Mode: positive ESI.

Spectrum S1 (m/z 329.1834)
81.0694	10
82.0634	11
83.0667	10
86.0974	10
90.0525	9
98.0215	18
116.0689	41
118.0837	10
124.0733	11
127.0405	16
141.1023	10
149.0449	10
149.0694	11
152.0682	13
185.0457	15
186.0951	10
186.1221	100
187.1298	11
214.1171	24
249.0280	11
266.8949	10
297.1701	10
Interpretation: Best ion formula, uncertain: C14H25N4O5+. A better scan would help confirm this. Confidence 0.58. Observed at 37 s.
Possible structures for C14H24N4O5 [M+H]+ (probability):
Asn-Val-Pro, CC(C)C(NC(=O)C(N)CC(N)=O)C(=O)N1CCCC1C(=O)O (0.29)
none of these (0.71)
Peak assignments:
81.0694 C6H9+
124.0733 C5H8N4+•
127.0405 C9H5N+•
141.1023 C7H13N2O+
149.0449 C6H5N4O+
149.0694 C8H9N2O+
152.0682 C6H8N4O+•
185.0457 C11H7NO2+•
186.1221 C8H16N3O2+
214.1171 C9H16N3O3+

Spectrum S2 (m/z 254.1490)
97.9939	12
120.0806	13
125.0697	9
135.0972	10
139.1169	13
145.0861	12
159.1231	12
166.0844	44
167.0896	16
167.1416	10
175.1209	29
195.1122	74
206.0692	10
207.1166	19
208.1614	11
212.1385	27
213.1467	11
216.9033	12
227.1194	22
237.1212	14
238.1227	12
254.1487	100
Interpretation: Candidate ion formulas, none certain: C12H20N3O3+, score 0.92. The first would be C12H19N3O3 as [M+H]+. If C12H20N3O3+: assigned ions: 237.1212 C12H17N2O3+, 212.1385 C10H18N3O2+, 195.1122 C10H15N2O2+, 175.1209 C11H15N2+, 167.1416 C11H19O+, 166.0844 C9H12NO2+, 145.0861 C7H13O3+, 125.0697 C6H9N2O+, 120.0806 C8H10N+. Neutral losses: NH3 to 237.1212, C2H2O to 212.1385. Observed at 48 s.

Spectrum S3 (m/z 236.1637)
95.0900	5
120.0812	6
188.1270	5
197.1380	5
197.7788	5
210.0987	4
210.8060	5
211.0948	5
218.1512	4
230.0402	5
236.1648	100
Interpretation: Best ion formula, uncertain: C14H22NO2+. A better scan would help confirm this. Observed at 129 s.

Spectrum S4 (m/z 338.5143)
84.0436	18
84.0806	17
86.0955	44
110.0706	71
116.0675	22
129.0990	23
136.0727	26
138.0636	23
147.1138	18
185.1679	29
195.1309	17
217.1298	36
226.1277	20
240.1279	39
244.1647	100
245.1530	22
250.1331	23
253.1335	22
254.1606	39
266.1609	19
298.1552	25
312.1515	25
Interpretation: Small ions: 86.0955 C5H12N+, 84.0806 C5H10N+, 84.0436 C4H6NO+. Often a marker: 86.0955 (leucine or isoleucine immonium), 84.0806 (lysine or pipecolate immonium), 84.0436 (glutamate or glutamine fragment); isomers are possible. Observed at 139 s.

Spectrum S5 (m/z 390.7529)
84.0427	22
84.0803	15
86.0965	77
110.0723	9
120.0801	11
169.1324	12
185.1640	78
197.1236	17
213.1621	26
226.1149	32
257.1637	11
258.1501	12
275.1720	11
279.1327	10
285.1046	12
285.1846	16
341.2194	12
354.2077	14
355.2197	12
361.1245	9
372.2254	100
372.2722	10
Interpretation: Small ions: 120.0801 C8H10N+, 86.0965 C5H12N+, 84.0803 C5H10N+. Often a marker: 86.0965 (leucine or isoleucine immonium), 84.0803 (lysine or pipecolate immonium); isomers are possible. Observed at 141 s.

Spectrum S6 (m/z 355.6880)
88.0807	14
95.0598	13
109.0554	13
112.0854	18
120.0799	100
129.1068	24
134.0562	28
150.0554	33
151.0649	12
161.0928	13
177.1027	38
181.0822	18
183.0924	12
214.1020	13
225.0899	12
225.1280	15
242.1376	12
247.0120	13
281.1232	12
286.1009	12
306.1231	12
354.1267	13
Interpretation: Small ions: 120.0799 C8H10N+, 95.0598 C5H7N2+. Often a marker: 120.0799 (phenylalanine immonium); isomers are possible. Observed at 144 s.

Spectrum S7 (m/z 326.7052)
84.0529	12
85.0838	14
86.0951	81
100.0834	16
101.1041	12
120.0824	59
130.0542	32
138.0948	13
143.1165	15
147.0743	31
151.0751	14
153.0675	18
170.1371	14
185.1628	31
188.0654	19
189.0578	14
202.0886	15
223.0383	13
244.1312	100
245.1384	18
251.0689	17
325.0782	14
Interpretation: Small ions: 86.0951 C5H12N+. Often a marker: 86.0951 (leucine or isoleucine immonium); isomers are possible. Observed at 149 s.

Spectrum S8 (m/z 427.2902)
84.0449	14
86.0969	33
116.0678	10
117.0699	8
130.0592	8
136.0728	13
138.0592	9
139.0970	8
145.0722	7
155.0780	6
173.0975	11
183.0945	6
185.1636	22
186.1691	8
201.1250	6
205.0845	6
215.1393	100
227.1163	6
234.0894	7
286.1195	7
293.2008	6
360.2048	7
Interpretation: Small ions: 117.0699 C9H9+, 86.0969 C5H12N+, 84.0449 C4H6NO+. Often a marker: 86.0969 (leucine or isoleucine immonium); isomers are possible. Observed at 151 s.

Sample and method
Species: Homo sapiens
Acquired on: maXis
Clinical group: healthy
Method: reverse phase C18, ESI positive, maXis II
Material: feces
Extract: methanol-water (1:1)
Data set: twin study
Keywords: fecal, NAFLD, twins
Repository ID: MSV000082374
